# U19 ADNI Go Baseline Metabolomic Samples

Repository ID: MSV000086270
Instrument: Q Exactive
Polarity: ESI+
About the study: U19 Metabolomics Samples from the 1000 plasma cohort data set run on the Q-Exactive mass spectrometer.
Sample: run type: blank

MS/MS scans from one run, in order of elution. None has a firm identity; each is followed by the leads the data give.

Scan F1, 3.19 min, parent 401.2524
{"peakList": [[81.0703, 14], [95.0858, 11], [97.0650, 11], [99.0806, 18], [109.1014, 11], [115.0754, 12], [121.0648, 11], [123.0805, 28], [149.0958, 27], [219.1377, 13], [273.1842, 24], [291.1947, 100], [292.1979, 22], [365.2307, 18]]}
C21H37O7+; most likely C21H36O7 as [M+H]+. No structure assigned. Confidence 0.85.
Peaks: 219.1377: C14H19O2+; 149.0958: C10H13O+; 123.0805: C8H11O+; 121.0648: C8H9O+; 115.0754: C6H11O2+; 109.1014: C8H13+; 99.0806: C6H11O+; 97.0650: C6H9O+; 95.0858: C7H11+; 81.0703: C6H9+

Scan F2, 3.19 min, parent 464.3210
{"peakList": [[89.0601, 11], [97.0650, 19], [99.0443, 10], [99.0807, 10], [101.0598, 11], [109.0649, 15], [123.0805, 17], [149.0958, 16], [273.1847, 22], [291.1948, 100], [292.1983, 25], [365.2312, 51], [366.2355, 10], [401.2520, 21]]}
Low-mass fragments fit 149.0958 C10H13O+, 123.0805 C8H11O+, 109.0649 C7H9O+, 101.0598 C5H9O2+, 99.0807 C6H11O+, 99.0443 C5H7O2+, 97.0650 C6H9O+, 89.0601 C4H9O2+. Formula: undetermined. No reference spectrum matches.

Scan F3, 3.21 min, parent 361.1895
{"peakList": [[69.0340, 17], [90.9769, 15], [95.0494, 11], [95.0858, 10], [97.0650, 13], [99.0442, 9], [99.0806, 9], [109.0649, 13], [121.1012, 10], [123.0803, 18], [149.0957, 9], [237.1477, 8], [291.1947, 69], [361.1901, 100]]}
Low-mass fragments fit 123.0803 C8H11O+, 109.0649 C7H9O+, 99.0806 C6H11O+, 99.0442 C5H7O2+, 97.0650 C6H9O+, 95.0858 C7H11+, 95.0494 C6H7O+, 69.0340 C4H5O+. Formula: undetermined. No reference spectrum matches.

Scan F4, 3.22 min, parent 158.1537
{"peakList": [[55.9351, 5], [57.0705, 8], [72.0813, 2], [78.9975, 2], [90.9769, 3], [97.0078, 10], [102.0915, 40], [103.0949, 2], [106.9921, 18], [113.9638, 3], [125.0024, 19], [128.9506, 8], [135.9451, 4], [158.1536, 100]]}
The ion is C9H20NO+.

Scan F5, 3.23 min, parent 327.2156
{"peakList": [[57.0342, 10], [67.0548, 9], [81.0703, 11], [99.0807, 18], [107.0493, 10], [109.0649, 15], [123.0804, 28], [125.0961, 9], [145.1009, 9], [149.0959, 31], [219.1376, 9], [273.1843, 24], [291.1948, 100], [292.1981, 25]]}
C18H31O5+; most likely C18H30O5 as [M+H]+. No structure assigned. Confidence 0.84.
Peaks: 291.1948: C18H27O3+ (loss of 2 H2O); 273.1843: C18H25O2+ (loss of 3 H2O); 149.0959: C10H13O+; 145.1009: C11H13+; 125.0961: C8H13O+; 123.0804: C8H11O+; 109.0649: C7H9O+; 107.0493: C7H7O+; 99.0807: C6H11O+; 81.0703: C6H9+; 67.0548: C5H7+; 57.0342: C3H5O+

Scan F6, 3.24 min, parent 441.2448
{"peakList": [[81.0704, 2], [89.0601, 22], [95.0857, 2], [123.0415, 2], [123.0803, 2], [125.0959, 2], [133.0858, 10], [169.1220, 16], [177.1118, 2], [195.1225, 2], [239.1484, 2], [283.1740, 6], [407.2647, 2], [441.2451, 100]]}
Low-mass fragments fit 169.1220 C10H17O2+, 133.0858 C6H13O3+, 125.0959 C8H13O+, 123.0803 C8H11O+, 95.0857 C7H11+, 89.0601 C4H9O2+, 81.0704 C6H9+. Possible markers: 133.0858 (polyethylene glycol unit), 89.0601 (polyethylene glycol unit). Ranked ion formulas (unconfirmed): C21H38NaO8+, score 0.24. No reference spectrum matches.

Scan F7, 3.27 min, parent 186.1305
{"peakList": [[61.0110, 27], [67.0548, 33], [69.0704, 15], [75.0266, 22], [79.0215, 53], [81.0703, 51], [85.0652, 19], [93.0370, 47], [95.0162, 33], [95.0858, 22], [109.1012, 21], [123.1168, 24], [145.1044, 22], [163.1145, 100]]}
Low-mass fragments fit 109.1012 C8H13+, 95.0858 C7H11+, 81.0703 C6H9+, 69.0704 C5H9+. Formula: undetermined. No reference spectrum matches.

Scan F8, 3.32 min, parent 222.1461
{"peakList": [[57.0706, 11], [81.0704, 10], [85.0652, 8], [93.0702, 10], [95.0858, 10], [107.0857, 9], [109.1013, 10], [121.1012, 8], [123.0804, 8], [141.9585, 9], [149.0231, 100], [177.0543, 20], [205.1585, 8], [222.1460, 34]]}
The ion is C11H21NNaO2+. This ion alone may not settle the call. Much of the strong signal is not assigned to this ion.
